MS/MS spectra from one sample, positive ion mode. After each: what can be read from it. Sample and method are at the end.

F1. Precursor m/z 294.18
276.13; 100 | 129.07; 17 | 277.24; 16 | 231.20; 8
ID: Ion formula probably C15H24N3O3+. The call may need more than this one scan. The spectrum may be mixed. RT = 21.2 min Collision energy 35.

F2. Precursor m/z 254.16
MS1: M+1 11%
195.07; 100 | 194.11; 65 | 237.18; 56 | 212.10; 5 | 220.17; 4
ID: Ion formula probably C11H20N5O2+. The call may need more than this one scan. RT = 21.6 min Collision energy 35.

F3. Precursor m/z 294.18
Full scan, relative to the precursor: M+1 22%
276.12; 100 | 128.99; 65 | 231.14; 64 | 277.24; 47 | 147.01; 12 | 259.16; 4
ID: Ion formula probably C15H24N3O3+. The call may need more than this one scan. RT = 21.6 min Collision energy 35.

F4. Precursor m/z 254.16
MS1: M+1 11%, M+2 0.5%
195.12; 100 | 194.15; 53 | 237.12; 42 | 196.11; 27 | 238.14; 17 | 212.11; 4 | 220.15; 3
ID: Ion formula probably C11H20N5O2+. The call may need more than this one scan. RT = 21.5 min Collision energy 35.

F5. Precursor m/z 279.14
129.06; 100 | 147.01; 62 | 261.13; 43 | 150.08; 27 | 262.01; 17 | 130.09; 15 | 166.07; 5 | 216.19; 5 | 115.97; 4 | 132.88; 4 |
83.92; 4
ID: Ion formula probably C14H19N2O4+. The call may need more than this one scan. RT = 23.4 min Collision energy 35.

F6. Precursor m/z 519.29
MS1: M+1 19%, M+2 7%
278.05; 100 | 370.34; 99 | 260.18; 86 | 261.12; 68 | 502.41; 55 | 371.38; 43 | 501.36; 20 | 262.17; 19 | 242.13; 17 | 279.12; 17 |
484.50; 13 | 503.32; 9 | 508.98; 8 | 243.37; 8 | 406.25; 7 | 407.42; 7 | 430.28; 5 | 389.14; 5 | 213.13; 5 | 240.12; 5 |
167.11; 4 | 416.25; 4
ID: Ion formula probably C29H43O8+. The call may need more than this one scan. RT = 22.7 min Collision energy 35.

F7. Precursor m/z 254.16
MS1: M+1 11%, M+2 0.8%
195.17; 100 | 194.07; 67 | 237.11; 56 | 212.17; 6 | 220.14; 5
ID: Ion formula probably C11H20N5O2+. The call may need more than this one scan. RT = 21.2 min Collision energy 35.

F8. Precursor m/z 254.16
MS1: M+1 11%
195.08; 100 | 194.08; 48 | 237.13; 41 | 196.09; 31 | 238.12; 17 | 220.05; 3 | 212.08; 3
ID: Ion formula probably C11H20N5O2+. The call may need more than this one scan. RT = 21.9 min Collision energy 35.

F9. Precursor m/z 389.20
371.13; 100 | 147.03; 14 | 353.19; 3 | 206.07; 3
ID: Ion formula probably C16H29N4O7+. The call may need more than this one scan. RT = 22.5 min Collision energy 35.

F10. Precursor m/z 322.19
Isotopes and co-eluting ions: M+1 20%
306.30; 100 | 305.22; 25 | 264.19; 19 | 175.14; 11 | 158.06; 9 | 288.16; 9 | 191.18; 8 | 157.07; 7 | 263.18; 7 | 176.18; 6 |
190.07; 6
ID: Ion formula probably C14H28NO7+. The call may need more than this one scan. RT = 23.2 min Collision energy 35.

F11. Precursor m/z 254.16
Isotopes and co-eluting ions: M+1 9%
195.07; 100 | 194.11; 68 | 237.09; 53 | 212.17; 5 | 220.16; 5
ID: Ion formula probably C11H20N5O2+. The call may need more than this one scan. RT = 21.2 min Collision energy 35.

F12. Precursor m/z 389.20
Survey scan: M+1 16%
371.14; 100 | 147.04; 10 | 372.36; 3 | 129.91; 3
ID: Ion formula probably C16H29N4O7+. The call may need more than this one scan. RT = 22.6 min Collision energy 35.

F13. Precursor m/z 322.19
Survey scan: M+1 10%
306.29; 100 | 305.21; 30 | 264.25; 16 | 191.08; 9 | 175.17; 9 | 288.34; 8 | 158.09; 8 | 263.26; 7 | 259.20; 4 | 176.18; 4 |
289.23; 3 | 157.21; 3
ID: Ion formula probably C14H28NO7+. The call may need more than this one scan. RT = 23.1 min Collision energy 35.

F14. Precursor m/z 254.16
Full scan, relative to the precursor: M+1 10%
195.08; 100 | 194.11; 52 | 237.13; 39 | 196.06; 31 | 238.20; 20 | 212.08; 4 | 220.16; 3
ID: Ion formula probably C11H20N5O2+. The call may need more than this one scan. RT = 21.9 min Collision energy 35.

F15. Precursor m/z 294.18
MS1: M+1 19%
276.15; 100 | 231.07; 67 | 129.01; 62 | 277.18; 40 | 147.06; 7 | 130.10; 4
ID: Ion formula probably C15H24N3O3+. The call may need more than this one scan. RT = 21.6 min Collision energy 35.

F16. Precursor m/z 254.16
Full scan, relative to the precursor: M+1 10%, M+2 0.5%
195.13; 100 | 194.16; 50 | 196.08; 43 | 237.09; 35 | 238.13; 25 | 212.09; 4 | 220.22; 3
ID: Ion formula probably C11H20N5O2+. The call may need more than this one scan. RT = 21.5 min Collision energy 35.

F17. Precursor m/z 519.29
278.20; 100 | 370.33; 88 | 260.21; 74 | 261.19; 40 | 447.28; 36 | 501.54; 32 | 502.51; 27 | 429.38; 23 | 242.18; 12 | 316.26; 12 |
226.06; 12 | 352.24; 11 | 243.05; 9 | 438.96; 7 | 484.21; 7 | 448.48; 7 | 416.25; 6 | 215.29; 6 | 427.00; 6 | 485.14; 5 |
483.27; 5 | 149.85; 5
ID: Ion formula probably C29H43O8+. The call may need more than this one scan. The spectrum may be mixed. RT = 22.4 min Collision energy 35.

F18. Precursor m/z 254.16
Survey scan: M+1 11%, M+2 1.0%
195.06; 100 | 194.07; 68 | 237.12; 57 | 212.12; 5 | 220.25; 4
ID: Ion formula probably C11H20N5O2+. The call may need more than this one scan. RT = 22.0 min Collision energy 35.

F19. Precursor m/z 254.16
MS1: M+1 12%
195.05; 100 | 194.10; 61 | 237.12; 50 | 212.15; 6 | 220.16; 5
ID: Ion formula probably C11H20N5O2+. The call may need more than this one scan. RT = 22.0 min Collision energy 35.

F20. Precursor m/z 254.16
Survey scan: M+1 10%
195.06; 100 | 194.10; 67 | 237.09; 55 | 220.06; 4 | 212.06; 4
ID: Ion formula probably C11H20N5O2+. The call may need more than this one scan. RT = 21.6 min Collision energy 35.

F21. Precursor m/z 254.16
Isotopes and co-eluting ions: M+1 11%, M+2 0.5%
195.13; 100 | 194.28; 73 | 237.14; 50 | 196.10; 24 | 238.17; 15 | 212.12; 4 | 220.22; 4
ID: Ion formula probably C11H20N5O2+. The call may need more than this one scan. RT = 21.5 min Collision energy 35.

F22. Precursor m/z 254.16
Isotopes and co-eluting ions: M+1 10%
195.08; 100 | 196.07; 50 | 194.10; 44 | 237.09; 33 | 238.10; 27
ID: Ion formula probably C11H20N5O2+. The call may need more than this one scan. RT = 21.9 min Collision energy 35.

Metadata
Listed for the study as a whole: food metagenome, blank sample
Acquired on: LTQ-FT (Thermo Fisher Scientific)
Sample metadata: organism: food metagenome; food: Cheese (Parmesan)
Dataset: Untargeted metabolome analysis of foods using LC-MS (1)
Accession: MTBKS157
